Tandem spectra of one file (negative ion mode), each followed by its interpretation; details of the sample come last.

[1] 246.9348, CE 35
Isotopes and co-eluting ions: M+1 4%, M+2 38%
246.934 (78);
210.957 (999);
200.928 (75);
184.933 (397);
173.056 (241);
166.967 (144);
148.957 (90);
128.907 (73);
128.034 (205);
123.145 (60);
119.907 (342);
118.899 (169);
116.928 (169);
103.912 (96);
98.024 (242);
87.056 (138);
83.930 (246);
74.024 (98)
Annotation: Mass differences fit HCl to 210.957, HPO3 to 166.967. No confident formula. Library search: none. Observed at 119 s.

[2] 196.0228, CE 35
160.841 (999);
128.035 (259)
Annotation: The ion is C6H7NNaO5-. Another ion of the same compound would help confirm this. Some main peaks are unassigned, so the spectrum may be mixed. The spectrum may be mixed. Observed at 116 s.

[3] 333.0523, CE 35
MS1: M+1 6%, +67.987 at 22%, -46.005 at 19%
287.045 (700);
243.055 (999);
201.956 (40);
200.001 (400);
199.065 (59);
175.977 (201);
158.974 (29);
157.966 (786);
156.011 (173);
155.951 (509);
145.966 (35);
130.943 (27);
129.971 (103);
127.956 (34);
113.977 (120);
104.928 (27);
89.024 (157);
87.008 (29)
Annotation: Mass differences fit CH2O2 to 287.045, C8H13NO5 to 129.971. Formula candidates: C10H15N4O5P2- (score 0.22, explains 86%); C10H13N4O7S- (score 0.08, explains 94%). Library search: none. Observed at 138 s.

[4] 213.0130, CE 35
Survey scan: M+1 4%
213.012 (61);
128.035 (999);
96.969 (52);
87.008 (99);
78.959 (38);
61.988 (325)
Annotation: No confident formula. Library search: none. Observed at 116 s.

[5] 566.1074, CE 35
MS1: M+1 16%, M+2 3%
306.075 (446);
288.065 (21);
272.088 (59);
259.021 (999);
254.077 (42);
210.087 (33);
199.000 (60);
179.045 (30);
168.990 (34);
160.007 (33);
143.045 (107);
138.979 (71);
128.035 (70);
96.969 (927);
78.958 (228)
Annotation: No confident formula. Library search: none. Observed at 81 s.

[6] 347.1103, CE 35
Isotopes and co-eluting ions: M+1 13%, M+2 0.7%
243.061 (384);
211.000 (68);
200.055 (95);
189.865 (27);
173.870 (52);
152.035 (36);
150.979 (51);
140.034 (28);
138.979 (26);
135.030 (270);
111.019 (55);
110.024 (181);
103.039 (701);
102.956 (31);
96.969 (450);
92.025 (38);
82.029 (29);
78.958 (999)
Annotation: No confident formula. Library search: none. Observed at 136 s.

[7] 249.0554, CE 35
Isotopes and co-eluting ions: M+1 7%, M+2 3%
191.018 (39);
187.994 (31);
171.077 (476) (C7H11N2O3-);
167.198 (32);
167.020 (403);
153.066 (69) (C7H9N2O2-);
129.018 (34);
128.035 (999) (C5H6NO3-);
127.087 (140) (C6H11N2O-);
127.051 (36);
126.926 (32);
124.014 (84);
120.012 (96) (C3H6NO2S-);
115.943 (34);
111.008 (41) (C5H3O3-);
92.927 (35);
86.024 (113) (C3H4NO2-);
78.958 (46)
Annotation: [M-H]- of C8H14N2O5S, probably gamma-Glutamylcysteine, NC(CCC(=O)NC(CS)C(=O)O)C(=O)O. Likely class: Carboxylic acids and derivatives. Confidence 0.88. Observed at 91 s.
Ranked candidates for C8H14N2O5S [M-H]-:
  gamma-Glutamylcysteine, NC(CCC(=O)NC(CS)C(=O)O)C(=O)O, p=88%
  none of these, p=12%

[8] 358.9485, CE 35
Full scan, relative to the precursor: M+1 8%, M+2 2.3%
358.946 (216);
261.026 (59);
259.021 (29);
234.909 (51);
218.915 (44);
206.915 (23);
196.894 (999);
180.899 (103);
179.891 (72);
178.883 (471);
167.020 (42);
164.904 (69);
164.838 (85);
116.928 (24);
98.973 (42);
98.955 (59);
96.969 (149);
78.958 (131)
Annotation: Likely inorganic or metal-containing ion. Confidence 0.80. Observed at 88 s.

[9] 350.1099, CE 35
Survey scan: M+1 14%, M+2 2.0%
281.973 (30);
220.990 (24);
174.969 (60);
170.045 (176) (C7H8NO4-);
157.967 (20);
152.894 (31);
146.974 (22);
130.979 (43);
100.040 (25);
98.061 (177) (C5H8NO-);
87.008 (999) (C3H3O3-)
Annotation: C13H20NO10-; most likely C13H21NO10 as [M-H]-. No structure assigned. Likely class: Organooxygen compounds. A better scan would help confirm this. Confidence 0.89. Observed at 141 s.
Ranked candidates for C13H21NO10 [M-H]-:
  N-Acetyl-9-O-acetylneuraminic acid, CC(=O)NC1C(O)CC(O)(C(=O)O)OC1C(O)C(O)COC(C)=O, p=44%
  7-O-Acetyl-N-acetylneuraminic acid, CC(=O)NC1C(O)CC(O)(C(=O)O)OC1C(OC(C)=O)C(O)CO, p=13%
  CC(=O)NC1C(O)CC(O)(C(=O)O)OC1C(O)C(CO)OC(C)=O, p=5%
  CC(=O)NC1C(OC(C)=O)CC(O)(C(=O)O)OC1C(O)C(O)CO, p=4%
  none of these, p=34%

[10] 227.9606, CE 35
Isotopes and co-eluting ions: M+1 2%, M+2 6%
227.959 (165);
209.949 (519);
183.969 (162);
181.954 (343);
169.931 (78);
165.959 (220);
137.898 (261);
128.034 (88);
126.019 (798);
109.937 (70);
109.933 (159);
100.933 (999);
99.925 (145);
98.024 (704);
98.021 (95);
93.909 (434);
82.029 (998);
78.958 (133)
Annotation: Probably not a sample metabolite as such: iron adduct ion, FeC6H6NO5-. Confidence 0.82. Observed at 120 s.

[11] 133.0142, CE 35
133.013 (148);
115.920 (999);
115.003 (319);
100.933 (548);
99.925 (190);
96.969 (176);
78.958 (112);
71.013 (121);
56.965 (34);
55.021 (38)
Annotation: The ion is C4H5O5-. A better scan would help confirm this. Some main peaks are unassigned, so the spectrum may be mixed. The spectrum may be mixed. Observed at 127 s.

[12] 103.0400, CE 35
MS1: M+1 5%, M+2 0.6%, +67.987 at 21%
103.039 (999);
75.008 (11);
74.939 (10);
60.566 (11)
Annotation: The ion is C4H7O3-. A better scan would help confirm this. Observed at 134 s.

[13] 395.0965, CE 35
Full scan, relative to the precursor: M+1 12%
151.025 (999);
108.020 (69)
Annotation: Formula candidates: C12H20N4O9P- (score 0.11, explains 94%). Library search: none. Observed at 129 s.

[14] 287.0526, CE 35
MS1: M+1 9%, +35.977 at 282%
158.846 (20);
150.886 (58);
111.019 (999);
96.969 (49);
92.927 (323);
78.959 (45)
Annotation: Likely inorganic or metal-containing ion. Confidence 0.80. Observed at 100 s.

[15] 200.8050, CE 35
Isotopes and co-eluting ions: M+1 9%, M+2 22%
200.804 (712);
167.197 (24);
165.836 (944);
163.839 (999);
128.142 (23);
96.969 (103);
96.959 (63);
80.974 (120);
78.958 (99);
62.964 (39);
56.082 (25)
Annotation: Likely inorganic or metal-containing ion. Confidence 0.80. Observed at 96 s.

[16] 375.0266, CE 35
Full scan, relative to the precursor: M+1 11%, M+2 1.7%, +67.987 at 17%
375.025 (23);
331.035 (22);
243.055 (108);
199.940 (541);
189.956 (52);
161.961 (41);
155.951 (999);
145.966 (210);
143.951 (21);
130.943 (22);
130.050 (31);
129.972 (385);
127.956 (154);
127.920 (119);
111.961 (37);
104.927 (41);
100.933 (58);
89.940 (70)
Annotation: Likely inorganic or metal-containing ion. Confidence 0.80. Observed at 137 s.

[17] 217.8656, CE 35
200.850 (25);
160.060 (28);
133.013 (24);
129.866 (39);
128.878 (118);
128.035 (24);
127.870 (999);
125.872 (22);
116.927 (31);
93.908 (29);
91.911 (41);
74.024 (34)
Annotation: Likely inorganic or metal-containing ion. Confidence 0.80. Observed at 115 s.

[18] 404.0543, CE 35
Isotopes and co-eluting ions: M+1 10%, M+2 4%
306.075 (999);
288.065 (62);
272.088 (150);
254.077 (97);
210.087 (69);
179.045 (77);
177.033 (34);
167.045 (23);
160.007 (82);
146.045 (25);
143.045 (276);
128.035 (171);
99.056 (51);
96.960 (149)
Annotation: Mass differences fit H3PO4 to 306.075. No confident formula. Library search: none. Observed at 79 s.

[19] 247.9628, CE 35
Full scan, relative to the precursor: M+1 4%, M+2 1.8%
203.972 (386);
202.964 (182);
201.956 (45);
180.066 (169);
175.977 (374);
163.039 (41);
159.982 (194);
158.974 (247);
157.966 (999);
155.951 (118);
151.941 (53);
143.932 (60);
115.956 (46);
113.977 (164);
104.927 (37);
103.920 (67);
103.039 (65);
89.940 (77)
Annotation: Likely inorganic or metal-containing ion. Confidence 0.80. Observed at 136 s.

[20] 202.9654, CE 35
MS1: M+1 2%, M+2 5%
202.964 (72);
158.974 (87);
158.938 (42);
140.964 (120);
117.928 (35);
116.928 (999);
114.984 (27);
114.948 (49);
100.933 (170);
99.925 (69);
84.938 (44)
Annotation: Likely inorganic or metal-containing ion. Confidence 0.80. Observed at 136 s.

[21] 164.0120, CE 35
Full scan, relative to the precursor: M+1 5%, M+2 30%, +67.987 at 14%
128.035 (999) (C5H6NO3-)
Annotation: The ion is C5H7ClNO3-. Confidence 0.99. Observed at 107 s.
Ranked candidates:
  Pyroglutamic acid, O=C1CCC(C(=O)O)N1 as [M+Cl]-, p=28%
  2-amino-5-chloro-5-oxopentanoic acid, NC(CCC(=O)Cl)C(=O)O as [M-H]-, p=14%
  4-(carbonochloridoylamino)butanoic acid, O=C(O)CCCNC(=O)Cl as [M-H]-, p=6%
  4-Oxoproline, O=C1CNC(C(=O)O)C1 as [M+Cl]-, p=3%
  none of these, p=49%

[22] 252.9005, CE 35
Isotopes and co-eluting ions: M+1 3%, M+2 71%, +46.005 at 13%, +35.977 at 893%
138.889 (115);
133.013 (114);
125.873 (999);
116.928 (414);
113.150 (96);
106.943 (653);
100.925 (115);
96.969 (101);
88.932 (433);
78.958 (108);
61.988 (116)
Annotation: Likely inorganic or metal-containing ion. Confidence 0.80. Observed at 115 s.

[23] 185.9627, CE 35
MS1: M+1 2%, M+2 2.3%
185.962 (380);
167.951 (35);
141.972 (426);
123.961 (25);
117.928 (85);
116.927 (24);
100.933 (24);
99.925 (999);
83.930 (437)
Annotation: Likely inorganic or metal-containing ion. Confidence 0.80. Observed at 136 s.

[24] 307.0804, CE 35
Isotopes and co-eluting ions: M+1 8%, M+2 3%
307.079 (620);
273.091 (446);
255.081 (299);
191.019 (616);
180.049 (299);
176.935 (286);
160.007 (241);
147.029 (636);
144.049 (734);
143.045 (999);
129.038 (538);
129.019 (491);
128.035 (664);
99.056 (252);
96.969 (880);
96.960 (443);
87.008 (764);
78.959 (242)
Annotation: Mass differences fit H2S to 273.091. No confident formula. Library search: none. Observed at 83 s.

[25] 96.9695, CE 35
79.957 (423);
78.958 (999) (O3P-)
Annotation: The ion is H2O4P-. Possibly formed in the source. Confidence 0.97. Observed at 112 s.

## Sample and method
Sample origin: Homo sapiens
Mass spectrometer: Thermo Fusion Tribrid Orbitrap
Clinical group: ulcerative colitis
Material: colon biopsy
Treatment: before FMT-AID
Run details: chromatography: Reversed phase; ACQUITY UPLC CSH C18 (100 x 1 mm, 1.7 um); factor: Pre-FMT; sample source: Biopsy
Data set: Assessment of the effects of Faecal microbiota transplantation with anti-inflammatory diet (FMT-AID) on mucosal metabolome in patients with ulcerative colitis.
